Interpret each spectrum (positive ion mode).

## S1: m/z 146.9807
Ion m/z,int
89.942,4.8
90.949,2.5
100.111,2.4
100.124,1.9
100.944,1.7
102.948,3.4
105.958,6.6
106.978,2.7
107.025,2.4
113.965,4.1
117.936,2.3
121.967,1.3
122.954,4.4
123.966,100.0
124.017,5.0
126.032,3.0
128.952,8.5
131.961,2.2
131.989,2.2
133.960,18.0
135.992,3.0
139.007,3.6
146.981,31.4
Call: Likely inorganic or metal-containing ion. (p = 0.80). Retention time: 846 s.

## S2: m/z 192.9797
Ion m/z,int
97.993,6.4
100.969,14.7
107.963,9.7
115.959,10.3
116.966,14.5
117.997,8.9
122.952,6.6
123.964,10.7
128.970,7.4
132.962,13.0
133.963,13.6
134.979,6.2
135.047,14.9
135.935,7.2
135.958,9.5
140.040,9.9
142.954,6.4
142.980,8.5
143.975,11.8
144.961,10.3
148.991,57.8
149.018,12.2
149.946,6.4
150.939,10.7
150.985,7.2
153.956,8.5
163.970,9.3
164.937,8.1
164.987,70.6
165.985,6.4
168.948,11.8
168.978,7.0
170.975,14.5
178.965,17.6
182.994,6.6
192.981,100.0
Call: Likely inorganic or metal-containing ion. This scan alone may not settle the call. (p = 0.76). Retention time: 847 s.

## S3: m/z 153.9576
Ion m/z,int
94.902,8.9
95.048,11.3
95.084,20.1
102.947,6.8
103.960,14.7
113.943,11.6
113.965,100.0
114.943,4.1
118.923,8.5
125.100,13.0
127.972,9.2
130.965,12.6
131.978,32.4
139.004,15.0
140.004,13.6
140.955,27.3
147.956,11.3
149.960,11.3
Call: Likely inorganic or metal-containing ion. (p = 0.65). Retention time: 847 s.

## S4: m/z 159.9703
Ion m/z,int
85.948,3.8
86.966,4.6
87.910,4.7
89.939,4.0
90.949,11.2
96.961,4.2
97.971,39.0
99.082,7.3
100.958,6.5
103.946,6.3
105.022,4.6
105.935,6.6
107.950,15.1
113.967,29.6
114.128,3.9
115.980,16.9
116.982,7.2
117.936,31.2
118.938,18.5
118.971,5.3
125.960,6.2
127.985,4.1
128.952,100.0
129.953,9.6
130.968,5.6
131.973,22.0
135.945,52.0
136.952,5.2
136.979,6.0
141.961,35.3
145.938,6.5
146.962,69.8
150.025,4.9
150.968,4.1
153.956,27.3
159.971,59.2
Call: Likely inorganic or metal-containing ion. (p = 0.80). Retention time: 848 s.

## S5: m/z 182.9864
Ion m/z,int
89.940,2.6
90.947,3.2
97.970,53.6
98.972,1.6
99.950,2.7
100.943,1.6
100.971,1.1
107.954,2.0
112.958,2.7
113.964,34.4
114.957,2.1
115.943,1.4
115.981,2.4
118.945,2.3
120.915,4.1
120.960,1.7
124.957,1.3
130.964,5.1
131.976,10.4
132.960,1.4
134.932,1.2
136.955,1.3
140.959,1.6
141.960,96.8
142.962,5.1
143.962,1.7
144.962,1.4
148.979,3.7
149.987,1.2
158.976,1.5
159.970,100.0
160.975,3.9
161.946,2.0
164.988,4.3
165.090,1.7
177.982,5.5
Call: Likely inorganic or metal-containing ion. (p = 0.80). Retention time: 848 s.

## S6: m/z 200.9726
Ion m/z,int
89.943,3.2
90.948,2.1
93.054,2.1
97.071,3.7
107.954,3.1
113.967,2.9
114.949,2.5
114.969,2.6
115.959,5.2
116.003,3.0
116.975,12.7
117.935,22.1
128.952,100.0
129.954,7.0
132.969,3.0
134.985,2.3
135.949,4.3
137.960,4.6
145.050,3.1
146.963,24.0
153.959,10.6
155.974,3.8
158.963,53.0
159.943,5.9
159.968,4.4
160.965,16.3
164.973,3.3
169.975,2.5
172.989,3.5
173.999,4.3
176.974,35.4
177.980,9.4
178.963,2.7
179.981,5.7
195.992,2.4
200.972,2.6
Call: Likely inorganic or metal-containing ion. (p = 0.80). Retention time: 848 s.

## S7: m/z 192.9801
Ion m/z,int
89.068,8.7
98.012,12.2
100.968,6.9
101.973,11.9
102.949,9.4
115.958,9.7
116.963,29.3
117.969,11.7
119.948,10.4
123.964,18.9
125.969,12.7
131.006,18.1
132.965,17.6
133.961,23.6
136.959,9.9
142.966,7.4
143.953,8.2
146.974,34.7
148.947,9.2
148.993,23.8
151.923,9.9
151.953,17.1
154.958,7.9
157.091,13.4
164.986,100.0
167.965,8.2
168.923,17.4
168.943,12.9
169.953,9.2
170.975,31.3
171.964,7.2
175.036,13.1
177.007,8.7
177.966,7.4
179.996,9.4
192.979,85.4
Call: Likely inorganic or metal-containing ion. (p = 0.65). Retention time: 848 s.

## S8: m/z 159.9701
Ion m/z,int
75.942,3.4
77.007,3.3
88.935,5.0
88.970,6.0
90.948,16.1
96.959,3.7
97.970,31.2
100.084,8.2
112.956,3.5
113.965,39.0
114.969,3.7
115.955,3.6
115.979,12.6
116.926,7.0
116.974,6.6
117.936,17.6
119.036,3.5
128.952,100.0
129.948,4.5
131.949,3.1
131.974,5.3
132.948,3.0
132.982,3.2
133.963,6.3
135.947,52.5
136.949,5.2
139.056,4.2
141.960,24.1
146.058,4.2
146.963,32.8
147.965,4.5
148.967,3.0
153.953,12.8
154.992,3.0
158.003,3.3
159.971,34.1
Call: Likely inorganic or metal-containing ion. (p = 0.80). Retention time: 849 s.

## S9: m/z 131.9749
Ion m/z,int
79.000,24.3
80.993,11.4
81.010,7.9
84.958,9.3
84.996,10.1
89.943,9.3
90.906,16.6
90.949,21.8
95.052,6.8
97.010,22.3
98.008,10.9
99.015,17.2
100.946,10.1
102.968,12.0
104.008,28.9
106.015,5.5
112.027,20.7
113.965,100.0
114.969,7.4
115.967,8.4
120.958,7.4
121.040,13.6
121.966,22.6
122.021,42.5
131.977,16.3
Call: Likely inorganic or metal-containing ion. This scan alone may not settle the call. (p = 0.70). Retention time: 849 s.

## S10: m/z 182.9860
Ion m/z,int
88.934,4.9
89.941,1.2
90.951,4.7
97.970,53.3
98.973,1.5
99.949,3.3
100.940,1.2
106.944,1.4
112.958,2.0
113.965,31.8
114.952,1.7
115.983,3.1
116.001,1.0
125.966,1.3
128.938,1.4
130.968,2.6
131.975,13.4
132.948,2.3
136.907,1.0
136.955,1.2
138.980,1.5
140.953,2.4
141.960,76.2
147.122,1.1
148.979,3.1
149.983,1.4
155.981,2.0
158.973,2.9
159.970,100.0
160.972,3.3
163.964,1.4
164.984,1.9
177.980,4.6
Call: Likely inorganic or metal-containing ion. (p = 0.80). Retention time: 849 s.

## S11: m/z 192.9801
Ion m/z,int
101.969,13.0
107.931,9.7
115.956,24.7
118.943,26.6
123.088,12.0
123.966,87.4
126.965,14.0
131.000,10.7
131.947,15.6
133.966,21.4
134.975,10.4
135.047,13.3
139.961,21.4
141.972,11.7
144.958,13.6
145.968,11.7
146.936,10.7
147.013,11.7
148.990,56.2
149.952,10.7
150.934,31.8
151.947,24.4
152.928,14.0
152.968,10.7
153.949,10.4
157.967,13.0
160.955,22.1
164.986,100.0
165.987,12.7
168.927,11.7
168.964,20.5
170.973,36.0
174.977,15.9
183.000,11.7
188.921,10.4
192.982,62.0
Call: Likely inorganic or metal-containing ion. (p = 0.65). Retention time: 849 s.

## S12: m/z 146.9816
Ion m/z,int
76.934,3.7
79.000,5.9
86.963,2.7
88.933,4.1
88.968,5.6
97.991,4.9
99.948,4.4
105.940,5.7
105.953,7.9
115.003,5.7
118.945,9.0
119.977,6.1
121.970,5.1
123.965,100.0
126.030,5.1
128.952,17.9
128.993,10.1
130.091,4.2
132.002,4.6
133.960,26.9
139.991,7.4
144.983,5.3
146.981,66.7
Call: Likely inorganic or metal-containing ion. (p = 0.80). Retention time: 849 s.

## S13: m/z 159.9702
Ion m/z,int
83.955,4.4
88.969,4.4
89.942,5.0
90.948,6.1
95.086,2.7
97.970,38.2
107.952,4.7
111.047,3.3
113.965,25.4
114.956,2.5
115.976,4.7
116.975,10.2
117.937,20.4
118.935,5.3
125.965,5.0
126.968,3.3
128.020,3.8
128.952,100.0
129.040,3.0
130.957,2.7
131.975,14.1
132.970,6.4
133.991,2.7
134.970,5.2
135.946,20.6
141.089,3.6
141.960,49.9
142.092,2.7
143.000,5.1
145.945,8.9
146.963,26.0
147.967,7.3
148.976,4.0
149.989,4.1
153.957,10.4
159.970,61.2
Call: Likely inorganic or metal-containing ion. (p = 0.80). Retention time: 850 s.

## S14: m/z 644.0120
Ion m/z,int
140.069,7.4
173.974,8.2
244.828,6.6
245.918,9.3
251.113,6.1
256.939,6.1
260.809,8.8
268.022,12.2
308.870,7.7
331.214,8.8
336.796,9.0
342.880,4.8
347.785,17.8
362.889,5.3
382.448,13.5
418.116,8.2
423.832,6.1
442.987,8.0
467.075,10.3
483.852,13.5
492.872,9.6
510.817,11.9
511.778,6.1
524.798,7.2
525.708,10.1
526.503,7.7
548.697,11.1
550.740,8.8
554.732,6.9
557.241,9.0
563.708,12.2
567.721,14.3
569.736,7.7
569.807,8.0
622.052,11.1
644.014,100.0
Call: Likely inorganic or metal-containing ion. (p = 0.65). Retention time: 850 s.

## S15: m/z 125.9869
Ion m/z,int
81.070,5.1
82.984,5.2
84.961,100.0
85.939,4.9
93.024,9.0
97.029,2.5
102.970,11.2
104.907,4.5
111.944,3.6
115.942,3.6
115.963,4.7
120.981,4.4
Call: Reads as calcium adduct ion (CaC3H4NO2+). (p = 0.65). Retention time: 850 s.

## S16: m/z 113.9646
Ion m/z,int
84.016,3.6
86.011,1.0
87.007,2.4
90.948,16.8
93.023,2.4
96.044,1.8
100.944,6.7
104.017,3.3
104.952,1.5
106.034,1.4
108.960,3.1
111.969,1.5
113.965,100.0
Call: Reads as iron adduct ion (FeC2H4NO+). (p = 0.96). Retention time: 851 s.

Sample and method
Organism: Mus musculus
Mass spectrometer: maXis 4G
Preparation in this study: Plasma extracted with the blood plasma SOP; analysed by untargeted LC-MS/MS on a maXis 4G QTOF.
Sample: group: specific-pathogen-free mouse
Title: Nobel twin study blood plasma
Repository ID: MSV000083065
